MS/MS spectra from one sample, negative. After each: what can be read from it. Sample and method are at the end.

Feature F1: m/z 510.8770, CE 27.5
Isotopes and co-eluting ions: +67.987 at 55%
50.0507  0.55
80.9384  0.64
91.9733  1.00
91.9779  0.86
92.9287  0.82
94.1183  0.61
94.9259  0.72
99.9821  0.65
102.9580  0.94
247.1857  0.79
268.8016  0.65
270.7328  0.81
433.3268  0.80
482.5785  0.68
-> Likely inorganic or metal-containing ion. Estimated probability 0.65. It comes off at 74 s.

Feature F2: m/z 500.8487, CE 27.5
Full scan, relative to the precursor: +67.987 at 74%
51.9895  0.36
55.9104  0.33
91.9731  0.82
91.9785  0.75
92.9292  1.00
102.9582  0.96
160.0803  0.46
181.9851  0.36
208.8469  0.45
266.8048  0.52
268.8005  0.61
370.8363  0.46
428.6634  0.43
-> Likely inorganic or metal-containing ion. Estimated probability 0.65. It comes off at 74 s.

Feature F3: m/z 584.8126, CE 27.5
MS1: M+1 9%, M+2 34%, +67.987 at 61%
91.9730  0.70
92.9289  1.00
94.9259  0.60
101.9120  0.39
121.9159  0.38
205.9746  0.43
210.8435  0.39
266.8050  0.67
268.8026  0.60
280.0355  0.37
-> Likely inorganic or metal-containing ion. Estimated probability 0.80. It comes off at 74 s.

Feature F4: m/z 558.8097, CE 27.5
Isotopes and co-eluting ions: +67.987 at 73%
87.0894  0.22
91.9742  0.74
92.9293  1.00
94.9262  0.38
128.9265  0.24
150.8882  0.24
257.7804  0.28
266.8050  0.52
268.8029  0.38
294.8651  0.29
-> Likely inorganic or metal-containing ion. Estimated probability 0.80. It comes off at 74 s.

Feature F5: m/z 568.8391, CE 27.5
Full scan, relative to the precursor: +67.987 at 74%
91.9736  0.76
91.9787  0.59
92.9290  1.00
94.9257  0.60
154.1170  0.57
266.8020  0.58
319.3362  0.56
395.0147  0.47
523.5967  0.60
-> Likely inorganic or metal-containing ion. Estimated probability 0.65. It comes off at 75 s.

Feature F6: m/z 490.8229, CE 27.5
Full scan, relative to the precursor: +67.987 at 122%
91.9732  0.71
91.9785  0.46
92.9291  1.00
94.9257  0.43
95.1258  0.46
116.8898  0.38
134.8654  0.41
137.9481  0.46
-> Likely inorganic or metal-containing ion. Estimated probability 0.80. It comes off at 75 s.

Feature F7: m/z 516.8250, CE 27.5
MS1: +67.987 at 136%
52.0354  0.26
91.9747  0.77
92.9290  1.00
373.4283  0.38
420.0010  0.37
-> Likely inorganic or metal-containing ion. A better scan would help confirm this. Estimated probability 0.78. It comes off at 75 s.

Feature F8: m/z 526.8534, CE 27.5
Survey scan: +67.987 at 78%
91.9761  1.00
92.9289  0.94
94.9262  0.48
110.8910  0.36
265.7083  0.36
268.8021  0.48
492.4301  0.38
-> Likely inorganic or metal-containing ion. Estimated probability 0.65. It comes off at 75 s.

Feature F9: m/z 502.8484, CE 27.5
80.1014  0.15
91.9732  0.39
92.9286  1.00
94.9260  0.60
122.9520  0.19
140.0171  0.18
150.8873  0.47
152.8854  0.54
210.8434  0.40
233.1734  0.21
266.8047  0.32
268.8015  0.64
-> Likely inorganic or metal-containing ion. Estimated probability 0.80. The spectrum may be mixed. It comes off at 77 s.

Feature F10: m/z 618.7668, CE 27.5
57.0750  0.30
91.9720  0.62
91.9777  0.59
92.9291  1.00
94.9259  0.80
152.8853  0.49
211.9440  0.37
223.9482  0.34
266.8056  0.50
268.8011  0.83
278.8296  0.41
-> Likely inorganic or metal-containing ion. Estimated probability 0.65. It comes off at 77 s.

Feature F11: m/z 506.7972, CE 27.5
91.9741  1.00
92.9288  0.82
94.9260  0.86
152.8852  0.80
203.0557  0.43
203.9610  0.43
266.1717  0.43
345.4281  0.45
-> Likely inorganic or metal-containing ion. Estimated probability 0.65. The spectrum may be mixed. It comes off at 79 s.

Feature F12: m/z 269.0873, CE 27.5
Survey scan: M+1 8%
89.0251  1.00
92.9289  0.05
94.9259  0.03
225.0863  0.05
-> Tentative composition C9H17O9-. Estimated probability 0.83. It comes off at 82 s.
Peak formulas, by exact mass: 89.0251 = C3H5O3- (C6H12O6 lost)

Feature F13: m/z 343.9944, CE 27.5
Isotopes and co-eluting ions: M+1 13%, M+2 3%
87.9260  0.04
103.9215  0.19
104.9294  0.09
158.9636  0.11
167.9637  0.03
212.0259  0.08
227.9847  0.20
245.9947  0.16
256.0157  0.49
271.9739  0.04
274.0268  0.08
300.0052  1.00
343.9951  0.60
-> Precursor loses CO2 to 300.0052. Formula: undetermined. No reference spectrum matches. It comes off at 84 s.

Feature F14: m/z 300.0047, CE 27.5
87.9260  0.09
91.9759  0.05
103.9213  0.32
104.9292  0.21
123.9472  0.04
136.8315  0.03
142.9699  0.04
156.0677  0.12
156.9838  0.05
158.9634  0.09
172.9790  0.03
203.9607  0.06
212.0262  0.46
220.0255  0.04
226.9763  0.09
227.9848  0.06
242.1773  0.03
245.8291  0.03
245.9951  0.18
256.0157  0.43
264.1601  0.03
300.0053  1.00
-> Likely inorganic or metal-containing ion. Estimated probability 0.80. It comes off at 88 s.

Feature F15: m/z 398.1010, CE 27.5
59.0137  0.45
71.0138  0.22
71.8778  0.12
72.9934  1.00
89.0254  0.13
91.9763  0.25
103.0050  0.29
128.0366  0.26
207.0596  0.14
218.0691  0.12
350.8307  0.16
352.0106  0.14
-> Small ions: 128.0366 C5H6NO3-, 103.0050 C3H3O4-, 89.0254 C3H5O3-, 72.9934 C2HO3-, 71.0138 C3H3O2-, 59.0137 C2H3O2-. Candidate ion formulas, none certain: C18H21ClNO7- (score 0.43, explains 81%); C17H21NO8P- (score 0.35, explains 81%). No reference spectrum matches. It comes off at 88 s.

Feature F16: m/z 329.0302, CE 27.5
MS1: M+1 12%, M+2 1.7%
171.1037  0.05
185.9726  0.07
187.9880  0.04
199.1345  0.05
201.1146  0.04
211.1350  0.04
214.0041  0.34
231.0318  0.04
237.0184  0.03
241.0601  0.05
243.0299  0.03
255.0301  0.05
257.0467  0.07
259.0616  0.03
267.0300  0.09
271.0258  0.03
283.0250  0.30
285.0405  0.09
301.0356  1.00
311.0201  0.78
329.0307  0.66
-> Composition C16H9O8-; not identified further. A better scan would help confirm this. Estimated probability 0.93. It comes off at 90 s.
Peak formulas, by exact mass: 329.0307 = precursor; 301.0356 = C15H9O7- (CO lost); 285.0405 = C15H9O6- (CO2 lost); 257.0467 = C14H9O5- (C2O3 lost)

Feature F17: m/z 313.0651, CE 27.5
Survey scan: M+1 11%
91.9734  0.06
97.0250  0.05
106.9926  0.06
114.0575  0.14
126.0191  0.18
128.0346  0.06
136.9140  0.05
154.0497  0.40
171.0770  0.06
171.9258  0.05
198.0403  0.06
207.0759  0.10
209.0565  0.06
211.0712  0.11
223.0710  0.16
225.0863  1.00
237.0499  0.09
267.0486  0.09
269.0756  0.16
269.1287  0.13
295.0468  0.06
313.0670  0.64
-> [M+Na-2H]- of C10H16N2O8, probably EDTA, O=C(O)CN(CCN(CC(=O)O)CC(=O)O)CC(=O)O. Likely class: Carboxylic acids and derivatives. Another ion of the same compound would help confirm this. Estimated probability 0.85. It comes off at 93 s.
Peak formulas, by exact mass: 313.0670 = precursor; 269.0756 = C9H14N2NaO6- (CO2 lost); 237.0499 = C8H10N2NaO5- (C2H4O3 lost); 225.0863 = C8H14N2NaO4- (C2O4 lost); 223.0710 = C8H12N2NaO4- (C2H2O4 lost); 211.0712 = C7H12N2NaO4- (C3H2O4 lost); 207.0759 = C8H12N2NaO3- (C2H2O5 lost); 154.0497 = C5H9NNaO3- (C5H5NO5 lost); 126.0191 = C5H4NO3- (C5H10NNaO5 lost); 114.0575 = C5H8NO2- (C5H6NNaO6 lost)

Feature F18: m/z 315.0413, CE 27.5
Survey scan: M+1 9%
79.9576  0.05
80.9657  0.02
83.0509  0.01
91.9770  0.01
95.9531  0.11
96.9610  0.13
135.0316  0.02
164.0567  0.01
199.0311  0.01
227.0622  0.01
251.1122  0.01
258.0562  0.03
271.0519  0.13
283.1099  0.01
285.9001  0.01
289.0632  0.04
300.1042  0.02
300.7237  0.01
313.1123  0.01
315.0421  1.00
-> Precursor loses CO2 to 271.0519. Candidate ion formulas, none certain: C9H17O8P2- (score 0.63, explains 50%); C10H11N4O6S- (score 0.12, explains 65%). If C9H17O8P2-: assigned ions: 271.0519 C8H17O6P2-, 227.0622 C7H17O4P2-, 199.0311 C5H13O4P2-, 83.0509 C5H7O-. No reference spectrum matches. It comes off at 93 s.

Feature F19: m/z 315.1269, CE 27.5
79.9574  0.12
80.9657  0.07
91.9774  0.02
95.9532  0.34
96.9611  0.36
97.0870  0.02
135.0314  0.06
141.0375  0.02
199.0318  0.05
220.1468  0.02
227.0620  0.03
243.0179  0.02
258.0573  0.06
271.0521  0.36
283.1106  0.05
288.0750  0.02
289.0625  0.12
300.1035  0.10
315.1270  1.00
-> Likely formula C15H24O5S ([M-H]-, ion C15H23O5S-). Estimated probability 0.81. The spectrum may be mixed. It comes off at 95 s.
Peak formulas, by exact mass: 315.1270 = precursor; 300.1035 = C14H20O5S-•; 258.0573 = C11H14O5S-•; 141.0375 = C7H9OS- (C8H14O4 lost); 135.0314 = C4H7O5- (C11H16S lost); 96.9611 = HO4S-; 80.9657 = HO3S-

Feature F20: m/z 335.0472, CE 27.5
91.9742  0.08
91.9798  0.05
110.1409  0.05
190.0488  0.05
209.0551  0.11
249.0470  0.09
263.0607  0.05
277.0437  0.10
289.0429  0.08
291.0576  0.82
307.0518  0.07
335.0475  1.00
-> Precursor loses CO2 to 291.0576, C3H2O3 to 249.0470. Candidate ion formulas, none certain: C11H16N2O6PS- (score 0.08, explains 78%). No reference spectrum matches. It comes off at 95 s.

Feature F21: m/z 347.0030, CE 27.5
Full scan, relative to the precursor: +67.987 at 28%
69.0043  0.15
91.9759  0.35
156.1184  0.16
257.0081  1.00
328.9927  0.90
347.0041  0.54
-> Precursor loses H2O to 328.9927. Candidate ion formulas, none certain: C8H12O13P- (score 0.73, explains 76%); C10H8ClN4O8- (score 0.27, explains 76%). If right, neutral C8H13O13P, [M-H]-. If C8H12O13P-: fragment formulas: 328.9927 C8H10O12P-, 257.0081 C6H10O9P-. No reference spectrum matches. It comes off at 95 s.

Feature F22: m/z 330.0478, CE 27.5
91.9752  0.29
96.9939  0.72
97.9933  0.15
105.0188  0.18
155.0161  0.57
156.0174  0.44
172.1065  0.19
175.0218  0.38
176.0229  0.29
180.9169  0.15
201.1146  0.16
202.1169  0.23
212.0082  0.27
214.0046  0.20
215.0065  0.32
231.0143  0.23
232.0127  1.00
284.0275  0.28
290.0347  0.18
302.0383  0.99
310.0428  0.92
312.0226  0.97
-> Precursor loses HF to 310.0428. Small ions: 105.0188 C3H5O4-. Formula: undetermined. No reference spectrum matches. The spectrum may be mixed. It comes off at 97 s.

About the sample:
Instrument: Thermo Q Exactive Orbitrap
Run type: pooled QC
Sample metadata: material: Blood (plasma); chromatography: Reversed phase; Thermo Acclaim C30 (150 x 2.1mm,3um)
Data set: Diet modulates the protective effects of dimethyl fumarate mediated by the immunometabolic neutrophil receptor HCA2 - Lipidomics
